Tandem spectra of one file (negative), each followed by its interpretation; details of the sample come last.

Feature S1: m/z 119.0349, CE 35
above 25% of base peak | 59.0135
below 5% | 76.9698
Ion formula C4H7O4-; adduct and structure open. The spectrum may be mixed. Observed at 85 s.
Peaks:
- 59.0135 C2H3O2-

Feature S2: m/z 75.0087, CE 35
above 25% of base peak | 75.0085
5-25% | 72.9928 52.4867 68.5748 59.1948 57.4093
Ion formula C2H3O3-; adduct and structure open. A better scan would help confirm this. Observed at 87 s.

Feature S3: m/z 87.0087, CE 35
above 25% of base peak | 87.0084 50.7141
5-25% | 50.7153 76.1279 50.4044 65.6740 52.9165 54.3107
Tentative composition C3H3O3-. A better scan would help confirm this. Observed at 88 s.

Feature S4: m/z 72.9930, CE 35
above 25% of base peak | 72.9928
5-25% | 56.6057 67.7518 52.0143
Ion formula C2HO3-; adduct and structure open. A better scan would help confirm this. Observed at 88 s.

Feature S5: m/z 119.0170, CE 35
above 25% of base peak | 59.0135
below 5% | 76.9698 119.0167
Ion C4H7O2S-, likely [M-H]- of C4H8O2S; structure open. Observed at 89 s.
Peaks:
- 119.0167 C4H7O2S- precursor
- 59.0135 C2H3O2-
Possible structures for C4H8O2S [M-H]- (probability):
- 3-(Methylthio)propionic acid, CSCCC(=O)O, p=0.21
- 2-sulfanylethyl acetate, CC(=O)OCCS, p=0.03
- not listed, p=0.76

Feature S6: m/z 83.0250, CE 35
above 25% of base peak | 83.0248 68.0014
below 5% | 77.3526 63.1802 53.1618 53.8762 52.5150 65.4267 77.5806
Ion formula C3H3N2O-; adduct and structure open. A better scan would help confirm this. Observed at 89 s.

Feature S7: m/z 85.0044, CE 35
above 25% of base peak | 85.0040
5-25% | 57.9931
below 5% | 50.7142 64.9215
Ion C2HN2O2-, likely [M-H]- of C2H2N2O2; structure open. A better scan would help confirm this. Observed at 89 s.
Peaks:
- 85.0040 C2HN2O2- precursor
- 57.9931 CNO2-

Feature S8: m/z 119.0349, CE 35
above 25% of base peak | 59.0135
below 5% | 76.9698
Ion formula C4H7O4-; adduct and structure open. The spectrum may be mixed. Observed at 90 s.
Peaks:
- 59.0135 C2H3O2-

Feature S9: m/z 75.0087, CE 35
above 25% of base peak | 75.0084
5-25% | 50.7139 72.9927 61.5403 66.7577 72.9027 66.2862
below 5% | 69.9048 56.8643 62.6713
Ion C2H3O3-, likely [M-H]- of C2H4O3; structure open. Observed at 92 s.

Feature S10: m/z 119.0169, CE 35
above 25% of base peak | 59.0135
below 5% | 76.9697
Ion C4H7O2S-, likely [M-H]- of C4H8O2S; structure open. The spectrum may be mixed. Observed at 93 s.
Peaks:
- 59.0135 C2H3O2-
Possible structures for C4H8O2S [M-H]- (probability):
- 3-(Methylthio)propionic acid, CSCCC(=O)O, p=0.21
- 2-sulfanylethyl acetate, CC(=O)OCCS, p=0.03
- not listed, p=0.76

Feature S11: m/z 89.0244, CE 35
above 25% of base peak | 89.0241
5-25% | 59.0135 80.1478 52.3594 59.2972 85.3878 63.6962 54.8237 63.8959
Ion formula C3H5O3-; adduct and structure open. A better scan would help confirm this. Observed at 94 s.

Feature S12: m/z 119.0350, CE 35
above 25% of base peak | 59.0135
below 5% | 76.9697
Ion formula C4H7O4-; adduct and structure open. The spectrum may be mixed. Observed at 95 s.
Peaks:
- 59.0135 C2H3O2-

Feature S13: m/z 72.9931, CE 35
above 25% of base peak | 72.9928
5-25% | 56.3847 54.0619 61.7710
Ion formula C2HO3-; adduct and structure open. A better scan would help confirm this. Observed at 96 s.

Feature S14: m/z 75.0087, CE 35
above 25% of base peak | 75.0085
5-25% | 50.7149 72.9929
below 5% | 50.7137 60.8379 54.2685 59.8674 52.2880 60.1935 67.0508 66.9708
Ion C2H3O3-, likely [M-H]- of C2H4O3; structure open. Observed at 97 s.

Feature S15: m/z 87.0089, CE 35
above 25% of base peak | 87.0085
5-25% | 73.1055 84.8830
Tentative composition C3H3O3-. A better scan would help confirm this. Observed at 98 s.

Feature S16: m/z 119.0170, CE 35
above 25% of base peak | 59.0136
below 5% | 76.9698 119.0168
Ion C4H7O2S-, likely [M-H]- of C4H8O2S; structure open. The spectrum may be mixed. Observed at 98 s.
Peaks:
- 119.0168 C4H7O2S- precursor
- 59.0136 C2H3O2-
Possible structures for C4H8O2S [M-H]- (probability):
- 3-(Methylthio)propionic acid, CSCCC(=O)O, p=0.21
- 2-sulfanylethyl acetate, CC(=O)OCCS, p=0.03
- not listed, p=0.76

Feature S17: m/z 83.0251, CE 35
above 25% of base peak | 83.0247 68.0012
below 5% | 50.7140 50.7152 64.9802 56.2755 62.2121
Ion C3H3N2O-, likely [M-H]- of C3H4N2O; structure open. A better scan would help confirm this. Observed at 98 s.
Peaks:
- 83.0247 C3H3N2O- precursor
- 68.0012 C2N2O-•
Possible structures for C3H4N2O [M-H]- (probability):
- 1,3-Dihydroimidazol-2-one, O=c1[nH]cc[nH]1, p=0.26
- not listed, p=0.74

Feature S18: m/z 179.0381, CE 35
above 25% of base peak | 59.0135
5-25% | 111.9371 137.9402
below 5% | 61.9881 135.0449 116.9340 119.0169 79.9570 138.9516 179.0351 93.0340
Tentative composition C6H11O4S-. Observed at 99 s.
Peaks:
- 59.0135 C2H3O2-

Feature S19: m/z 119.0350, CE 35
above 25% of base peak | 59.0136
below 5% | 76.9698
Ion formula C4H7O4-; adduct and structure open. The spectrum may be mixed. Observed at 99 s.
Peaks:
- 59.0136 C2H3O2-

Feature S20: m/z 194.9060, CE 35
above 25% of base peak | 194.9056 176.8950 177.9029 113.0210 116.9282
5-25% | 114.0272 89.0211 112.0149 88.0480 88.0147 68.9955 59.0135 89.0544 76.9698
Likely metal adduct ion. The spectrum may be mixed. Observed at 100 s.

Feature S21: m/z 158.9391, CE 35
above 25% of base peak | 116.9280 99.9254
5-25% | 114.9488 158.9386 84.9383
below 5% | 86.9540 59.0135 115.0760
Likely inorganic or metal-containing ion. Observed at 100 s.

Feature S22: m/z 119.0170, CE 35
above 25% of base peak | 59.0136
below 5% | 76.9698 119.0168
Ion C4H7O2S-, likely [M-H]- of C4H8O2S; structure open. Observed at 102 s.
Peaks:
- 119.0168 C4H7O2S- precursor
- 59.0136 C2H3O2-
Possible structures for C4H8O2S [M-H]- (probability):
- 3-(Methylthio)propionic acid, CSCCC(=O)O, p=0.21
- 2-sulfanylethyl acetate, CC(=O)OCCS, p=0.03
- not listed, p=0.76

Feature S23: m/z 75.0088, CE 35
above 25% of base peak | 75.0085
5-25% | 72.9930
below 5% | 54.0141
Ion formula C2H3O3-; adduct and structure open. A better scan would help confirm this. Observed at 102 s.

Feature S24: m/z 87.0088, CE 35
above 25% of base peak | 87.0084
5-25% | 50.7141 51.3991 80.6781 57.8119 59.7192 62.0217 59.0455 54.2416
Ion formula C3H3O3-; adduct and structure open. A better scan would help confirm this. Observed at 103 s.

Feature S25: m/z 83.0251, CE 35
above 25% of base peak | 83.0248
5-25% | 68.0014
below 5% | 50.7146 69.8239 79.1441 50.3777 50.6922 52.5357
Ion C3H3N2O-, likely [M-H]- of C3H4N2O; structure open. A better scan would help confirm this. Observed at 103 s.
Peaks:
- 83.0248 C3H3N2O- precursor
- 68.0014 C2N2O-•
Possible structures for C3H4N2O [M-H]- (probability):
- 1,3-Dihydroimidazol-2-one, O=c1[nH]cc[nH]1, p=0.13
- not listed, p=0.87

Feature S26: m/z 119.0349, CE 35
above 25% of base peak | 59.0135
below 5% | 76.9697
Ion formula C4H7O4-; adduct and structure open. The spectrum may be mixed. Observed at 104 s.
Peaks:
- 59.0135 C2H3O2-

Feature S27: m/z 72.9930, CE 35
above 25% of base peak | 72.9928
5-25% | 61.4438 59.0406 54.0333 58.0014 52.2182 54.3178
Ion formula C2HO3-; adduct and structure open. May be an in-source fragment. Observed at 104 s.

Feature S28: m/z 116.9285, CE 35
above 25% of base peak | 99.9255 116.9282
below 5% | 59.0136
Likely inorganic or metal-containing ion. A better scan would help confirm this. Observed at 106 s.

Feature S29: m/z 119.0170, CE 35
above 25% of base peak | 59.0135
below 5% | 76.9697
Ion C4H7O2S-, likely [M-H]- of C4H8O2S; structure open. The spectrum may be mixed. Observed at 106 s.
Peaks:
- 59.0135 C2H3O2-
Possible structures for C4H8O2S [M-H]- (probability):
- 3-(Methylthio)propionic acid, CSCCC(=O)O, p=0.21
- 2-sulfanylethyl acetate, CC(=O)OCCS, p=0.03
- not listed, p=0.76

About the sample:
Sample origin: Homo sapiens
Instrument: Thermo Orbitrap Fusion Lumos Tribrid
Study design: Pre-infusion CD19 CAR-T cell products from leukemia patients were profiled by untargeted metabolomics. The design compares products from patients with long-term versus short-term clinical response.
This injection: method: HILIC negative mode; clinical group: leukemia; material: pre-infusion CD19 CAR-T cells; sample source: CAR-T cells; outcome: Short term responders
Title: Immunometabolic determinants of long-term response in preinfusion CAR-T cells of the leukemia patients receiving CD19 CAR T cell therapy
